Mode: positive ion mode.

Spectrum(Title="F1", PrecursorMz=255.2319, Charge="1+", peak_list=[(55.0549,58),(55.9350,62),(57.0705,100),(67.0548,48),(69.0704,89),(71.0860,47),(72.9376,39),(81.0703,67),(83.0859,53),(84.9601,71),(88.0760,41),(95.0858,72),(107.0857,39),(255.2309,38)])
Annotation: Small ions: 95.0858 C7H11+, 69.0704 C5H9+, 57.0705 C4H9+. Retention 408 s.

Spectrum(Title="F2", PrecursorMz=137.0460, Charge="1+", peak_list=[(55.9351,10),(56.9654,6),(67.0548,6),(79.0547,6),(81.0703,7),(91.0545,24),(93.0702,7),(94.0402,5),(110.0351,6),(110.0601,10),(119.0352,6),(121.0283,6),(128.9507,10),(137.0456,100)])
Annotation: Likely formula C5H4N4O ([M+H]+, ion C5H5N4O+). Retention 408 s.

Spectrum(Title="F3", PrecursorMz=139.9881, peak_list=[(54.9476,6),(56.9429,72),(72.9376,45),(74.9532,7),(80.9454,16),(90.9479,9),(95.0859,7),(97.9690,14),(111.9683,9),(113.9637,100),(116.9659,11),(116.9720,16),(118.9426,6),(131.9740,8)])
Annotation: Likely inorganic or metal-containing ion. Retention 407 s.

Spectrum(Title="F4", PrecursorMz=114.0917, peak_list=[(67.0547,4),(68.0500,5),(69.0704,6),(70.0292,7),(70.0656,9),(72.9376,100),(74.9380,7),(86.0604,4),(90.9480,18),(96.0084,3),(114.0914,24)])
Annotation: Best ion formula, uncertain: C6H12NO+. Much of the strong signal is not assigned to this ion. Retention 410 s.

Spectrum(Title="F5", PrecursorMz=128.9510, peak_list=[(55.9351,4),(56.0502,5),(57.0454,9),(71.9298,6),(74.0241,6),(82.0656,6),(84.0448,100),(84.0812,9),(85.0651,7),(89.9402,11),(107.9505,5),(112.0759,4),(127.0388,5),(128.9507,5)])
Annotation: Best ion formula, uncertain: C2H3Cl2O2+. This scan alone may not settle the call. Much of the strong signal is not assigned to this ion. Retention 411 s.

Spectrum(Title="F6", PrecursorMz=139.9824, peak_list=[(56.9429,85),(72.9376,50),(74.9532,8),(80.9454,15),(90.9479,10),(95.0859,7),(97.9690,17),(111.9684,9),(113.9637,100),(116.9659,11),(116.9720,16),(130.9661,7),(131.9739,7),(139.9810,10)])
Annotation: Likely inorganic or metal-containing ion. Retention 411 s.

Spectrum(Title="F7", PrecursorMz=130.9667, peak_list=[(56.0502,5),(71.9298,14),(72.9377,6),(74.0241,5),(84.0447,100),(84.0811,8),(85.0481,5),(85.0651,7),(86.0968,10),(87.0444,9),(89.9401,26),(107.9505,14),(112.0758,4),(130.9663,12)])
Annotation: Reads as iron adduct ion (FeC2H5NO2+). This scan alone may not settle the call. Retention 407 s.

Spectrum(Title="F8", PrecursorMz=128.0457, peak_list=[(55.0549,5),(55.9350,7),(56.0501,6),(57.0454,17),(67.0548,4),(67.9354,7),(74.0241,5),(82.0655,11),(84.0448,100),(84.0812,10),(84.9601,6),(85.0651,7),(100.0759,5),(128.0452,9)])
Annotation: Best ion formula, uncertain: C4H6N3O2+. Retention 409 s.

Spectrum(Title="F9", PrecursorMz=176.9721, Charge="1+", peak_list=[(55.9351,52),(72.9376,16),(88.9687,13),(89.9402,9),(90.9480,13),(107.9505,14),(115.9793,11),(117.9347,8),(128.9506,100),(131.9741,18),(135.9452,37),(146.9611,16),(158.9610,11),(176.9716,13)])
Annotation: Likely inorganic or metal-containing ion. Retention 409 s.

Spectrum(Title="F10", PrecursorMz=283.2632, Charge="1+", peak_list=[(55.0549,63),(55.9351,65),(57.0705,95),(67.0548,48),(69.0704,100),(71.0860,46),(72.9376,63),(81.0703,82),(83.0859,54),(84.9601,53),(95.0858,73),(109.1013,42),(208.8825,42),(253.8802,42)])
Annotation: Small ions: 81.0703 C6H9+, 69.0704 C5H9+, 57.0705 C4H9+. Retention 408 s.

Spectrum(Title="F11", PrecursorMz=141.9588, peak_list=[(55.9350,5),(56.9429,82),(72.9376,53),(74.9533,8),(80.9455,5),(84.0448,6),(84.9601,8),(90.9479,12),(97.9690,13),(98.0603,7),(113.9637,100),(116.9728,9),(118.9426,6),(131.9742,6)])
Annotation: Reads as iron adduct ion (FeC3H4NO2+). Retention 409 s.

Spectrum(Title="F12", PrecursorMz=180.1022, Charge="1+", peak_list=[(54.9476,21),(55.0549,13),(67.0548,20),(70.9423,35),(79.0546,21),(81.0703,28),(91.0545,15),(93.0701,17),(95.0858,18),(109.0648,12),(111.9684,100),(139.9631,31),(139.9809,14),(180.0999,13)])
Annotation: Main product ions: 81.0703 C6H9+, 79.0546 C6H7+, 67.0548 C5H7+. Best ion formula, uncertain: C10H14NO2+. Much of the strong signal is not assigned to this ion. Retention 412 s.

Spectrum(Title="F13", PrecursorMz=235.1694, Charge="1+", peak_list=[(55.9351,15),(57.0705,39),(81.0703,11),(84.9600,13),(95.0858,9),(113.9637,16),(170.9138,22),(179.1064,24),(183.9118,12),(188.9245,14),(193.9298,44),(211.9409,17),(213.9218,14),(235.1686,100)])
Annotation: Likely formula C15H22O2 ([M+H]+, ion C15H23O2+). Retention 409 s.

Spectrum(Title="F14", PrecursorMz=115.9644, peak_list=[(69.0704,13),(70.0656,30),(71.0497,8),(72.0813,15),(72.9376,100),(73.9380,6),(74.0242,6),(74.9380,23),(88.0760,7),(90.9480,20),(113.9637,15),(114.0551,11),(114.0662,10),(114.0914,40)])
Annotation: Likely inorganic or metal-containing ion. This scan alone may not settle the call. Retention 410 s.

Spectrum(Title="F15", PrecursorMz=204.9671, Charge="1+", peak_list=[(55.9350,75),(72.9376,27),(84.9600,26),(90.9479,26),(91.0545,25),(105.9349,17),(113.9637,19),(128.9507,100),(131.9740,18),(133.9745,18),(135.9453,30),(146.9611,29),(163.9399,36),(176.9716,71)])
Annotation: Likely inorganic or metal-containing ion. Retention 411 s.

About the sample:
Mass spectrometer: Q Exactive Plus
Preparation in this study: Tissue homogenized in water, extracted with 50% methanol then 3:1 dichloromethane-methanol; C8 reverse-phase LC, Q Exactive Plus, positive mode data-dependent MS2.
Run details: run type: standard; method: C8 reverse phase, positive mode ddMS2, Q Exactive Plus
Project: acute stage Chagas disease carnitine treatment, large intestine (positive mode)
